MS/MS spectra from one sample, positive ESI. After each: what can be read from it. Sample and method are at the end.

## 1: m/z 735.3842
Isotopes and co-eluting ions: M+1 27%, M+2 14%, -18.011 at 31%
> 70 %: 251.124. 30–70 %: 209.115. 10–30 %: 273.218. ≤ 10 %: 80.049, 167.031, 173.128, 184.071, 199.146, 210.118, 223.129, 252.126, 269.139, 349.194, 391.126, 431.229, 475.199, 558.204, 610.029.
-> No confident match or formula. Observed at 647 s. Collision energy 20.

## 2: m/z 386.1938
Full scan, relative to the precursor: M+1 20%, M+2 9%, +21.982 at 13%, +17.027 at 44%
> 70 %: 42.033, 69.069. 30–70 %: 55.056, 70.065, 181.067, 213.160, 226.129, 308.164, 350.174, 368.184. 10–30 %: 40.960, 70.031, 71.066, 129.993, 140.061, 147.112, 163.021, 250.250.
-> Precursor loses H2O to 368.184, 2 H2O to 350.174. Low-mass fragments fit 70.065 C4H8N+, 69.069 C5H9+, 42.033 C2H4N+. Often a marker: 70.065 (proline immonium); isomers are possible. Observed at 647 s. Collision energy 20.

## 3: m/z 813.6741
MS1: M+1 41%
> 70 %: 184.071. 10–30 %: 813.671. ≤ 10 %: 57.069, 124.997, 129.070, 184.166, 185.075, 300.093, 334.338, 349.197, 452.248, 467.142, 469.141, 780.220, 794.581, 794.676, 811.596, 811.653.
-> Probably SM 42:2;O2, C47H93N2O6P, as [M+H]+. Observed at 647 s. Collision energy 20.
Fragment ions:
- 813.671 precursor
- 184.071 C5H15NO4P+
- 129.070 C10H9+
- 124.997 C4HN2O3+
- 57.069 C4H9+

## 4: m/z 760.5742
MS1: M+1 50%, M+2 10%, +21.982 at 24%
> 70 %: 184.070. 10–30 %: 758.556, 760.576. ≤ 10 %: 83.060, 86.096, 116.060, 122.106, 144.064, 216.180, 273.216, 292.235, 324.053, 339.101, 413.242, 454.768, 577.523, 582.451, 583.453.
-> Probably PC 34:1, C42H82NO8P, as [M+H]+. Observed at 647 s. Collision energy 20.
Fragment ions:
- 760.576 precursor
- 582.451 C30H65NO7P+
- 184.070 C5H15NO4P+
- 86.096 C5H12N+

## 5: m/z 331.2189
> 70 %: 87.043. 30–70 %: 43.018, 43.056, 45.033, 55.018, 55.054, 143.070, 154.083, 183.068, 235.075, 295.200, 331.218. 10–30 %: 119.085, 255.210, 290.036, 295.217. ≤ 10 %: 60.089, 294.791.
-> Precursor loses 2 H2O to 295.200. Low-mass fragments fit 87.043 C4H7O2+, 55.054 C4H7+, 55.018 C3H3O+, 45.033 C2H5O+, 43.018 C2H3O+. The spectrum may be mixed. Observed at 648 s. Collision energy 20.

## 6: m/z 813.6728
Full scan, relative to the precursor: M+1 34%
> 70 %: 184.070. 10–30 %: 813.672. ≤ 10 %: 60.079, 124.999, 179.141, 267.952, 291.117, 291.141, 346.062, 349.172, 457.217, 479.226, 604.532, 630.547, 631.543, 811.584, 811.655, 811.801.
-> Probably SM 42:2;O2, C47H93N2O6P, as [M+H]+. Observed at 648 s. Collision energy 20.
Fragment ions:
- 813.672 precursor
- 184.070 C5H15NO4P+
- 179.141 C12H19O+
- 60.079 C3H10N+

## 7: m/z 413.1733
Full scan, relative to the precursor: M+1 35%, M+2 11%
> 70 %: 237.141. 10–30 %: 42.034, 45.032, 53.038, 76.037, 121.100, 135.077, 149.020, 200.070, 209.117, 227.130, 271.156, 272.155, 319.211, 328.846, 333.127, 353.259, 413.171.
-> Precursor loses C2H8NO4P to 272.155, C6H8O6 to 237.141. Low-mass fragments fit 45.032 C2H5O+, 42.034 C2H4N+. Observed at 648 s. Collision energy 20.

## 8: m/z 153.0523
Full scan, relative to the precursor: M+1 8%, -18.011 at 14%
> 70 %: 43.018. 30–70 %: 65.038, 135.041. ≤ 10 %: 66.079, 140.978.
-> Best ion formula, uncertain: C8H9O3+. May be an in-source fragment. Observed at 648 s. Collision energy 20.
Fragment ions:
- 65.038 C5H5+ (C3H4O3 lost)
- 43.018 C2H3O+

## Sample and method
Sample origin: Homo sapiens
Instrument: Bruker TIMS tof MS
Preparation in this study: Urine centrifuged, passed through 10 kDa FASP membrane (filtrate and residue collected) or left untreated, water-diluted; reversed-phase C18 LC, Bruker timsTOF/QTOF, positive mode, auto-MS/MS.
Material: urine
Extract: FASP filtrate
This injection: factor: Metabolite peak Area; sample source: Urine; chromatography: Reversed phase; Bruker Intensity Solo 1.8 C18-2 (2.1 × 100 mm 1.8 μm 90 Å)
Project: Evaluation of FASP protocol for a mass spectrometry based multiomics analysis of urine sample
